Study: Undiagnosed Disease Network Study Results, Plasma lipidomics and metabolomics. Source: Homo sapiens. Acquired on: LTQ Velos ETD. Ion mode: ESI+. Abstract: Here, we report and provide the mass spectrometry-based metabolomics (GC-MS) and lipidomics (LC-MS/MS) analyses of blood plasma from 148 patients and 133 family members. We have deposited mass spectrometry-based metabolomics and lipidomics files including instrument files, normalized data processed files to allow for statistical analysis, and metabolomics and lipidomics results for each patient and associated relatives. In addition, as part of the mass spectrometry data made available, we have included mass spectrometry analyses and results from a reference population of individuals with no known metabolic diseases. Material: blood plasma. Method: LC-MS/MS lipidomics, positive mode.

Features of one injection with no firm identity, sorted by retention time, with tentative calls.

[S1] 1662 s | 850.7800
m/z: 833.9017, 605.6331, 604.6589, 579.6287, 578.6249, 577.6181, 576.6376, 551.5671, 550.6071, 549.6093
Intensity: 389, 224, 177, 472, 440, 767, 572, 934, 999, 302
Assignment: Best ion formula, uncertain: C53H102NO6+. What was isolated is the M+2 isotope of that ion. (p = 0.56)

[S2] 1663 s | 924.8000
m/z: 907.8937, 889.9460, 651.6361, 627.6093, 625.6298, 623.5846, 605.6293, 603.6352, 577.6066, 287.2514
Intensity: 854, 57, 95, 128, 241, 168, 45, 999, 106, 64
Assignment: The ion is C59H106NO6+. Likely class: Glycerolipids. A better scan would help confirm this. (p = 0.97).
Peak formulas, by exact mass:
  625.6298 C44H81O+
  627.6093 C43H79O2+

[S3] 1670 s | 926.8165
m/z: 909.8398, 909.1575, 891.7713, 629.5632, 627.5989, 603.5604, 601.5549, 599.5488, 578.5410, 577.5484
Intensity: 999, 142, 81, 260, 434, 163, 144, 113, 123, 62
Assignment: Best ion formula, uncertain: C59H108NO6+. A better scan would help confirm this. (p = 0.78).
Peak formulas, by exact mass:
  578.5410 C41H70O+•
  601.5549 C40H73O3+
  603.5604 C39H73NO3+•
  627.5989 C42H77NO2+•

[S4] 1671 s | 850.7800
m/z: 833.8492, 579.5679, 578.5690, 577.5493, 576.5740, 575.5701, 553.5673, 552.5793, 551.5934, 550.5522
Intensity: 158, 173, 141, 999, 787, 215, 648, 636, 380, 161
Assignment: Best ion formula, uncertain: C53H102NO6+. What was isolated is the M+2 isotope of that ion.

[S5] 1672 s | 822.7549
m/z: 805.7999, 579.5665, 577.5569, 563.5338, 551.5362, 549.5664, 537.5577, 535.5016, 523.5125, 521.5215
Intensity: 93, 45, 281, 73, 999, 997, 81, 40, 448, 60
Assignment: Best ion formula, uncertain: C51H100NO6+. A better scan would help confirm this.

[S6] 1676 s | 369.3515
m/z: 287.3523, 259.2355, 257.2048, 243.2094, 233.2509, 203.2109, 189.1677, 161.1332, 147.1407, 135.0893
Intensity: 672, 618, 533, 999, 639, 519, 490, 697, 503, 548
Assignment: Best ion formula, uncertain: C27H45+. A better scan would help confirm this. Much of the strong signal is not assigned to this ion.

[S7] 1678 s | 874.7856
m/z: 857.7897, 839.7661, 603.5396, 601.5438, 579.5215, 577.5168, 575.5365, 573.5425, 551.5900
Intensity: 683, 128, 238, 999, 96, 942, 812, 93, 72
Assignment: The ion is C55H104NO6+. Likely class: Glycerolipids. A better scan would help confirm this. (p = 0.98).
Peak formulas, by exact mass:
  577.5168 C37H69O4+

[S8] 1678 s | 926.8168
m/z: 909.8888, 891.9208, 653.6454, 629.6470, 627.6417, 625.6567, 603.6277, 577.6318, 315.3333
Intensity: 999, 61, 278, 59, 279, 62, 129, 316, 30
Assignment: The ion is C59H108NO6+. A better scan would help confirm this.

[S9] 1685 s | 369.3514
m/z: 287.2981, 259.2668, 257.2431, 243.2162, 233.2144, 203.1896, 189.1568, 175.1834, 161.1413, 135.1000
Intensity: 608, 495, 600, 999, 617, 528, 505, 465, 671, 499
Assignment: Best ion formula, uncertain: C27H45+. A better scan would help confirm this. Much of the strong signal is not assigned to this ion.

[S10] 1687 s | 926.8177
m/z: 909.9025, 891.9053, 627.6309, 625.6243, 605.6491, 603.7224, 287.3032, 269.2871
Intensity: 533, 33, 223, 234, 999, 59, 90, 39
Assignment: Best ion formula, uncertain: C59H108NO6+. (p = 0.85).
Peak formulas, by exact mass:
  627.6309 C40H83O4+

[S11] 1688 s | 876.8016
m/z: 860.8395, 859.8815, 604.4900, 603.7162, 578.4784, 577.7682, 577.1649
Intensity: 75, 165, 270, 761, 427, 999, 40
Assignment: The ion is C55H106NO6+. A better scan would help confirm this.

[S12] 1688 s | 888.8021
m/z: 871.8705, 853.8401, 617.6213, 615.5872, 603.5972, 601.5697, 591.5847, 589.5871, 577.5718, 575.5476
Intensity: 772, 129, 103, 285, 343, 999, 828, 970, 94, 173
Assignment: Best ion formula, uncertain: C56H106NO6+. A better scan would help confirm this.

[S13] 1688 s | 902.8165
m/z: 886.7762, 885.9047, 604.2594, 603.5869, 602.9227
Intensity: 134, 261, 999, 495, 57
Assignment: The ion is C57H108NO6+. Much of the strong signal is not assigned to this ion.

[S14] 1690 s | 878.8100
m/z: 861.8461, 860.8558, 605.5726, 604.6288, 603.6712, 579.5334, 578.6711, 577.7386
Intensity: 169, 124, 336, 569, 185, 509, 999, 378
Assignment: Best ion formula, uncertain: C55H106NO6+. What was isolated is the M+2 isotope of that ion.

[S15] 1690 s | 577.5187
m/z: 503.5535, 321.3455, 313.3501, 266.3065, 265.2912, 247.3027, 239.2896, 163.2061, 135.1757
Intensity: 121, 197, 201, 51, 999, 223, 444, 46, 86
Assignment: The ion is C37H69O4+. A better scan would help confirm this.

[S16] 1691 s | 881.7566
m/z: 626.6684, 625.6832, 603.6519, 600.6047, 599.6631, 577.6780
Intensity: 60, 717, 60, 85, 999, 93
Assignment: Best ion formula, uncertain: C55H102NaO6+. This ion alone may not settle the call.

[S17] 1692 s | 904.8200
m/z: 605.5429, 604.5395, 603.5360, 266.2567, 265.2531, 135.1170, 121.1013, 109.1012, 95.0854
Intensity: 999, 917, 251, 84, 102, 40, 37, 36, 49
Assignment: Best ion formula, uncertain: C57H108NO6+. What was isolated is the M+2 isotope of that ion.

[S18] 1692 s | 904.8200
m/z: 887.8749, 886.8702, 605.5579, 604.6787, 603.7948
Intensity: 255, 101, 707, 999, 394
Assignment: Best ion formula, uncertain: C57H108NO6+. What was isolated is the M+2 isotope of that ion.

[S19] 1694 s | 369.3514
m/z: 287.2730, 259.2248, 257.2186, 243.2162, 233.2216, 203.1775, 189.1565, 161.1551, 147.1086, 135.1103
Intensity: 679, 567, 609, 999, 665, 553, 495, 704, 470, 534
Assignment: Best ion formula, uncertain: C27H45+. Much of the strong signal is not assigned to this ion.

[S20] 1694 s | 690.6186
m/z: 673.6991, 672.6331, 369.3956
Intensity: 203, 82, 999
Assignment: Best ion formula, uncertain: C47H80NO2+. (p = 0.53)

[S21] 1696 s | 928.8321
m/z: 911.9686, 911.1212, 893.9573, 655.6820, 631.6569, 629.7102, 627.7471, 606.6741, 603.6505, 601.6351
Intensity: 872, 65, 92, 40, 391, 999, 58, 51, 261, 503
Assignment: Best ion formula, uncertain: C59H110NO6+.

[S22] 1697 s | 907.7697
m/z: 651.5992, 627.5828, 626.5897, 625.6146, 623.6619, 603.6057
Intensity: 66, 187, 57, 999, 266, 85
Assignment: Ion C57H104NaO6+, likely [M+Na]+ of C57H104O6; structure open. Likely class: Glycerolipids. A better scan would help confirm this. (p = 0.91).
Peak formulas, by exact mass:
  625.6146 C40H81O4+

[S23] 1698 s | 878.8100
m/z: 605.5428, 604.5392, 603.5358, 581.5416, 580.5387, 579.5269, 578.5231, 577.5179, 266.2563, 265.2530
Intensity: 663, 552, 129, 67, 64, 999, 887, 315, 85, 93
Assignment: The ion is C55H106NO6+. What was isolated is the M+2 isotope of that ion.

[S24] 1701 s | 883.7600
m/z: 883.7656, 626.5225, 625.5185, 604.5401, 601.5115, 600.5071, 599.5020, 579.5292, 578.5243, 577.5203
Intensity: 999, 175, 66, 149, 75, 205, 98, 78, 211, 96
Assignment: Best ion formula, uncertain: C55H102NaO6+.

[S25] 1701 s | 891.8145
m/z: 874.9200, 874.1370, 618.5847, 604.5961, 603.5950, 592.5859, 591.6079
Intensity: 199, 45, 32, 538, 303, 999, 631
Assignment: Best ion formula, uncertain: C56H108NO6+. What was isolated is the M+1 isotope of that ion.

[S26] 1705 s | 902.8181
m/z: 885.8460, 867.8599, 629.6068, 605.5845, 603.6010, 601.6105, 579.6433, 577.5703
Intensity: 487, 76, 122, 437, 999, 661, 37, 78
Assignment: Best ion formula, uncertain: C57H108NO6+. A better scan would help confirm this. Much of the strong signal is not assigned to this ion.

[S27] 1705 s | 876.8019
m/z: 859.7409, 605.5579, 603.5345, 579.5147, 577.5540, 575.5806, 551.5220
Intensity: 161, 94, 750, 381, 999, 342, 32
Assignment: Ion C55H106NO6+, likely [M+NH4]+ of C55H102O6; structure open. (p = 0.82).
Peak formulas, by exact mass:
  577.5540 C38H73O3+
  603.5345 C39H71O4+

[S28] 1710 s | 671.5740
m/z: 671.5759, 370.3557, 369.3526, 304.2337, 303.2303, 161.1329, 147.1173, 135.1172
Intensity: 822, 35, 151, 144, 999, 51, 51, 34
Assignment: A weak lead: CE 18:2, C45H76O2, [M+Na]+. (p = 0.57).
Peak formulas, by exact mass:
  147.1173 C11H15+
  161.1329 C12H17+
  303.2303 C18H32NaO2+
  369.3526 C27H45+
  671.5759 C45H76NaO2+ (precursor)

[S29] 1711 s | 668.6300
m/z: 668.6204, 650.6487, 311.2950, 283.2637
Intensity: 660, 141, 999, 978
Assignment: Ranked ion formulas (unconfirmed): C40H82N3O4+, score 0.10.

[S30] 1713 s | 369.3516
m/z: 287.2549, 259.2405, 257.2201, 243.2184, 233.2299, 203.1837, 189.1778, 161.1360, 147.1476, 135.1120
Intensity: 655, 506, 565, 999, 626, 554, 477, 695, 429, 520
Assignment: Best ion formula, uncertain: C27H45+. A better scan would help confirm this. Much of the strong signal is not assigned to this ion.
